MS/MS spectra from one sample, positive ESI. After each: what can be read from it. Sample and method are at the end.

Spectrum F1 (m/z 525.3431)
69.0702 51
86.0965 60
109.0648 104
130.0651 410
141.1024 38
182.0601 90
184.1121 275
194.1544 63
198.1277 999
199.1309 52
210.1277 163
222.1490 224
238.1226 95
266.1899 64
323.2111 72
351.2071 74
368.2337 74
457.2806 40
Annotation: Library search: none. Formula candidates: C30H45N4O4+ (100% of fragment height). By mass alone: 130.0651 C9H8N+, 109.0648 C7H9O+, 86.0965 C5H12N+, 69.0702 C5H9+. Possible markers: 130.0651 (indole methylene). Eluted at 218 s.

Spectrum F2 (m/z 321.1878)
69.0702 40 C5H9+
81.0701 66 C6H9+
87.0264 40
93.0699 48 C7H9+
95.0856 88 C7H11+
101.0419 66 C5H9S+
107.0491 999 C7H7O+
109.1012 46 C8H13+
133.0646 136 C9H9O+
143.0893 61 C8H15S+
147.0804 342 C10H11O+
149.0963 48 C10H13O+
173.0960 74 C12H13O+
187.1118 156 C13H15O+
214.1225 105
229.1458 155
230.1494 52
321.1857 236 precursor
Annotation: Ion formula probably C19H29O2S+. (p = 0.58). Eluted at 221 s.

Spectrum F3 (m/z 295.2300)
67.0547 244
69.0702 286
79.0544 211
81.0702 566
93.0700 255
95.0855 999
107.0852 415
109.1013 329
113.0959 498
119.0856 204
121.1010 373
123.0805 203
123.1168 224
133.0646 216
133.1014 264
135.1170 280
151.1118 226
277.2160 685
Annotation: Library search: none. Formula: undetermined. By mass alone: 95.0855 C7H11+, 93.0700 C7H9+, 81.0702 C6H9+, 79.0544 C6H7+, 69.0702 C5H9+, 67.0547 C5H7+. Eluted at 222 s.

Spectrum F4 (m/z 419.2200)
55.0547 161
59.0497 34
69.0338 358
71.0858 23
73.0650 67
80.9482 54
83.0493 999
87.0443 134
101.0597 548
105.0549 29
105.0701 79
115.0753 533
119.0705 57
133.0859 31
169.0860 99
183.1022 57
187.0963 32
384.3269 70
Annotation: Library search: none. Formula candidates: C27H31O4+ (93% of fragment height). By mass alone: 119.0705 C5H11O3+, 115.0753 C6H11O2+, 105.0701 C8H9+, 101.0597 C5H9O2+, 87.0443 C4H7O2+, 83.0493 C5H7O+, 73.0650 C4H9O+, 69.0338 C4H5O+, 55.0547 C4H7+. Eluted at 227 s.

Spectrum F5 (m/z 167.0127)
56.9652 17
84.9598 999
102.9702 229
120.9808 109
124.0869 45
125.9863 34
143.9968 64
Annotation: Reads as calcium adduct ion (CaC5H7N2O2+). (p = 0.89). Eluted at 227 s.

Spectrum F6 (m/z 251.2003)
67.0548 95 C5H7+
69.0340 256 C4H5O+
69.0705 242 C5H9+
80.9479 394
81.0699 564 C6H9+
83.0860 85 C6H11+
93.0704 240 C7H9+
95.0855 480 C7H11+
107.0860 212 C8H11+
109.1012 291 C8H13+
111.0810 156 C7H11O+
119.0860 76 C9H11+
121.1020 254 C9H13+
135.1172 162 C10H15+
136.0625 188
149.1334 235 C11H17+
177.1279 162 C12H17O+
251.2007 999 precursor
Annotation: C16H27O2+; most likely C16H26O2 as [M+H]+. No structure assigned. (p = 0.84). Eluted at 228 s.

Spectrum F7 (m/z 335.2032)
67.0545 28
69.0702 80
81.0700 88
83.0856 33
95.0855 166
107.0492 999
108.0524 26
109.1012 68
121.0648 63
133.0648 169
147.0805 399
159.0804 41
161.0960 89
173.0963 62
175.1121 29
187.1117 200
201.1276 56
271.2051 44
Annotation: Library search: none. Formula candidates: C20H31O2S+ (97% of fragment height). By mass alone: 121.0648 C8H9O+, 109.1012 C8H13+, 107.0492 C7H7O+, 95.0855 C7H11+, 81.0700 C6H9+, 69.0702 C5H9+. Eluted at 239 s.

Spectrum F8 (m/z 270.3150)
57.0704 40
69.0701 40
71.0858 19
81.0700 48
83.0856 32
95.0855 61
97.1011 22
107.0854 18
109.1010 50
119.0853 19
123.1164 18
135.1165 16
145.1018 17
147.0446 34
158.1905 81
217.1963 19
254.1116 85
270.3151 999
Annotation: Ion formula probably C18H40N+. Eluted at 246 s.

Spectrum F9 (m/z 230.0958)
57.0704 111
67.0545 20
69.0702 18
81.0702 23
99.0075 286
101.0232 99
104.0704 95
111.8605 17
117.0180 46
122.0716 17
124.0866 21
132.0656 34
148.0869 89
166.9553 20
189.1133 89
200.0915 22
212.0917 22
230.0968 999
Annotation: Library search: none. Formula: undetermined. By mass alone: 124.0866 C6H10N3+, 122.0716 C6H8N3+, 104.0704 C4H10NO2+, 81.0702 C6H9+, 69.0702 C5H9+, 67.0545 C5H7+, 57.0704 C4H9+. Eluted at 254 s.

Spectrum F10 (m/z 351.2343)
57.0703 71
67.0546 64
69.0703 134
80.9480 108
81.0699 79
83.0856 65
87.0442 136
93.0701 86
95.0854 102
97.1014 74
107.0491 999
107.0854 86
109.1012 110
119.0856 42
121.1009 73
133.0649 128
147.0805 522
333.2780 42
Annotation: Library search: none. Formula: undetermined. By mass alone: 121.1009 C9H13+, 109.1012 C8H13+, 107.0854 C8H11+, 107.0491 C7H7O+, 97.1014 C7H13+, 95.0854 C7H11+, 93.0701 C7H9+, 87.0442 C4H7O2+, 83.0856 C6H11+, 81.0699 C6H9+, 69.0703 C5H9+, 67.0546 C5H7+, 57.0703 C4H9+. Eluted at 256 s.

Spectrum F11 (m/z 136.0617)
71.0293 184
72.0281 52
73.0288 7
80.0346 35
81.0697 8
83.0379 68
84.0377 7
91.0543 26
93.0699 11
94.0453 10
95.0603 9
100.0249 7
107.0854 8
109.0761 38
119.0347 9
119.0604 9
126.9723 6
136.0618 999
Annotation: Ion formula probably C5H6N5+. A better scan would help confirm this. Eluted at 259 s.

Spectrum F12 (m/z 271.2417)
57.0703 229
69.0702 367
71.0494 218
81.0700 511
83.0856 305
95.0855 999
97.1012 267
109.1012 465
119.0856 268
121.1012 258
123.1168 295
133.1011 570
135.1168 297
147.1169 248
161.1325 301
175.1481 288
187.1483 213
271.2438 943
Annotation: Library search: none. Formula candidates: C20H31+ (92% of fragment height). If C20H31+: assigned ions: 187.1483 C14H19+, 175.1481 C13H19+, 161.1325 C12H17+, 147.1169 C11H15+, 135.1168 C10H15+, 133.1011 C10H13+, 123.1168 C9H15+, 121.1012 C9H13+, 119.0856 C9H11+, 109.1012 C8H13+, 97.1012 C7H13+, 95.0855 C7H11+, 83.0856 C6H11+, 81.0700 C6H9+, 69.0702 C5H9+, 57.0703 C4H9+. Eluted at 263 s.

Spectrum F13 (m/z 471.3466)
95.0856 77 C7H11+
101.0711 41
107.0857 52 C8H11+
109.1015 63 C8H13+
119.0856 61 C9H11+
121.1014 75 C9H13+
123.1171 36 C9H15+
133.1015 41 C10H13+
135.1170 58 C10H15+
173.1331 38 C13H17+
175.1482 81 C13H19+
189.1641 138 C14H21+
217.1591 78 C15H21O+
235.1694 107 C15H23O2+
271.2050 32 C19H27O+
358.2107 124
425.3443 67
471.3489 999 precursor
Annotation: Likely enoxolone, CC1(C(=O)O)CCC2(C)CCC3(C)C(=CC(=O)C4C5(C)CCC(O)C(C)(C)C5CCC43C)C2C1 (C30H46O4, [M+H]+). Class: Prenol lipids. (p = 0.84). Eluted at 267 s.
Possible structures for C30H46O4 [M+H]+ (probability): enoxolone, CC1(C(=O)O)CCC2(C)CCC3(C)C(=CC(=O)C4C5(C)CCC(O)C(C)(C)C5CCC43C)C2C1 0.84; something else 0.16

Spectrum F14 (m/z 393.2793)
69.0702 268 C5H9+
95.0855 239 C7H11+
105.0335 417 C7H5O+
109.1011 272 C8H13+
119.0855 526 C9H11+
133.1011 233 C10H13+
145.1011 242 C11H13+
147.1168 519 C11H15+
159.1169 353 C12H15+
161.1325 432 C12H17+
173.1325 223 C13H17+
175.1481 388 C13H19+
187.1480 180 C14H19+
189.1639 194 C14H21+
201.1637 250 C15H21+
203.1795 259 C15H23+
215.1796 504 C16H23+
271.2416 999 C20H31+
Annotation: Ion formula probably C27H37O2+. Possibly formed in the source. (p = 0.56). Eluted at 268 s.

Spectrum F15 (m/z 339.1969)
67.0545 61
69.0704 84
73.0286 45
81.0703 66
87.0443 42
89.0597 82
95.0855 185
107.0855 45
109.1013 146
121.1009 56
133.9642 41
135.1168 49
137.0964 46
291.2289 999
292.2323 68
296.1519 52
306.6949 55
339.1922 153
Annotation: Ion formula probably C22H27O3+. A better scan would help confirm this. Eluted at 270 s.

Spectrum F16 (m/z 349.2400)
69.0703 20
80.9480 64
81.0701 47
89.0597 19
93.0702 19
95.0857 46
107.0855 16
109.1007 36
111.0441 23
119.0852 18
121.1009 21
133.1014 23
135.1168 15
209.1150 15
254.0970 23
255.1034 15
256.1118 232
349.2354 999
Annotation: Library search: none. Formula: undetermined. By mass alone: 135.1168 C10H15+, 133.1014 C10H13+, 121.1009 C9H13+, 119.0852 C9H11+, 111.0441 C6H7O2+, 109.1007 C8H13+, 107.0855 C8H11+, 95.0857 C7H11+, 93.0702 C7H9+, 89.0597 C4H9O2+, 81.0701 C6H9+, 69.0703 C5H9+. Eluted at 276 s.

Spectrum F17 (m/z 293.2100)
57.0704 44 C4H9+
69.0702 51 C5H9+
80.9482 148
81.0702 103 C6H9+
84.9599 38
93.0701 42 C7H9+
95.0853 188 C7H11+
107.0858 84 C8H11+
109.1012 107 C8H13+
119.0857 43 C9H11+
121.1014 155 C9H13+
123.0240 80
123.0804 38 C8H11O+
135.1169 34 C10H15+
139.1116 37 C9H15O+
151.1122 126 C10H15O+
275.2006 87 C18H27O2+
293.2122 999 precursor
Annotation: Ion formula probably C18H29O3+. (p = 0.84). Eluted at 279 s.

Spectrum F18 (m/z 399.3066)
57.0703 38 C4H9+
71.0858 32 C5H11+
73.0287 312 C3H5O2+
80.9482 26
81.0701 14 C6H9+
85.1013 14 C6H13+
87.0441 15 C4H7O2+
89.0597 285
95.0854 38 C7H11+
101.0599 25 C5H9O2+
109.1012 32 C8H13+
121.1011 12
129.0547 29 C6H9O3+
133.0860 171
177.1124 36
191.1790 12
199.0732 26
399.3085 999 precursor
Annotation: [M+Na]+ of C21H44O5; a weak lead is 2-[2-[2-(2-tridecoxyethoxy)ethoxy]ethoxy]ethanol, CCCCCCCCCCCCCOCCOCCOCCOCCO or something close to it. Class: Organooxygen compounds. This ion alone may not settle the call. (p = 0.52). Eluted at 299 s.

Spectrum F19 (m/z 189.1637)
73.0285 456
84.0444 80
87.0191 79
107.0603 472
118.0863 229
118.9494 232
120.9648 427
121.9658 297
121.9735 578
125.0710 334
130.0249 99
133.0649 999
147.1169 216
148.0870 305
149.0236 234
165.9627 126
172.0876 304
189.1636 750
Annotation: Composition C14H21+; not identified further. A better scan would help confirm this. Much of the strong signal is not assigned to this ion. Eluted at 301 s.

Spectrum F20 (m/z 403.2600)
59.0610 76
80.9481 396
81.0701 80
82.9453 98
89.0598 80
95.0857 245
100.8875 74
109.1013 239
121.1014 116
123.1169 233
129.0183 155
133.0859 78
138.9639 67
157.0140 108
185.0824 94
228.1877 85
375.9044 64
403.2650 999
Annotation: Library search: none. Formula: undetermined. By mass alone: 133.0859 C6H13O3+, 129.0183 C5H5O4+, 123.1169 C9H15+, 121.1014 C9H13+, 109.1013 C8H13+, 95.0857 C7H11+, 89.0598 C4H9O2+, 81.0701 C6H9+, 59.0610 C2H7N2+. Possible markers: 133.0859 (polyethylene glycol unit), 89.0598 (polyethylene glycol unit). Eluted at 317 s.

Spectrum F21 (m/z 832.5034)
67.0546 230 C5H7+
73.0287 528 C3H5O2+
81.0700 373 C6H9+
93.0701 290 C7H9+
95.0854 726 C7H11+
107.0855 636 C8H11+
109.0648 440 C7H9O+
109.1013 825 C8H13+
121.1014 423 C9H13+
125.0963 262 C8H13O+
137.0962 377 C9H13O+
137.1324 394 C10H17+
139.1118 118 C9H15O+
154.0686 472
165.0912 139 C10H13O2+
165.1279 150 C11H17O+
232.1161 134
234.1309 999
Annotation: Ion formula probably C38H70N7O13+. This spectrum alone may not be enough to confirm it. (p = 0.54). Eluted at 332 s.
Possible structures for C38H69N7O13 [M+H]+ (probability): CCCCCCCCCCCCCC(=O)NC(CCCN(O)C(C)=O)C(=O)NC(CCCN(O)C(C)=O)C(=O)NC(CO)C(=O)NC(CCCN(O)C(C)=O)C(=O)O 0.34; something else 0.66

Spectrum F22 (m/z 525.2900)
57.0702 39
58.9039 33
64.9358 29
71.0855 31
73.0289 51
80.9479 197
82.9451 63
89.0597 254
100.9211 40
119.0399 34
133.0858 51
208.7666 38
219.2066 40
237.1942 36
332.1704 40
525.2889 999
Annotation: Ion formula probably C22H46NaO12+. This ion alone may not settle the call. Eluted at 352 s.

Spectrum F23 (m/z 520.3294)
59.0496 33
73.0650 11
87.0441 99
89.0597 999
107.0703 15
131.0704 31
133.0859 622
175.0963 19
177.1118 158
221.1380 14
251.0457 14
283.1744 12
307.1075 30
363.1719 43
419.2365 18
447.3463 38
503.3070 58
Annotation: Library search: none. Formula candidates: C26H50NO7S+ (87% of fragment height). By mass alone: 133.0859 C6H13O3+, 89.0597 C4H9O2+, 87.0441 C4H7O2+. Possible markers: 133.0859 (polyethylene glycol unit), 89.0597 (polyethylene glycol unit). Eluted at 362 s.

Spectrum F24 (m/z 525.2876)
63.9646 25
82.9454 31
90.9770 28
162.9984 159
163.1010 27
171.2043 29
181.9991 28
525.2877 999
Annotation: Ion formula probably C22H46NaO12+. This ion alone may not settle the call. Eluted at 436 s.

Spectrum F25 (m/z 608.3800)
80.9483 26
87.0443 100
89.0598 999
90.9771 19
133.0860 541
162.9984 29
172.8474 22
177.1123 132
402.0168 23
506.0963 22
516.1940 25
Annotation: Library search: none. Formula candidates: C33H54NO9+ (69% of fragment height). If right, neutral C33H50O9, [M+NH4]+. By mass alone: 133.0860 C6H13O3+, 89.0598 C4H9O2+, 87.0443 C4H7O2+. Possible markers: 133.0860 (polyethylene glycol unit), 89.0598 (polyethylene glycol unit). Eluted at 452 s.

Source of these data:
Source given for the study: environmental samples
Instrument: Q Exactive
Study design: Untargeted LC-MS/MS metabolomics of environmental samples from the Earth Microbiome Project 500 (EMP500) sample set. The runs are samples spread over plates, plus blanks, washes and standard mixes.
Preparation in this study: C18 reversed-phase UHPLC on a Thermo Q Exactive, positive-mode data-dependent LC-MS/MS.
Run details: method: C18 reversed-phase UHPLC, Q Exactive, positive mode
Data set: EMP 500 Metabolomics
Accession: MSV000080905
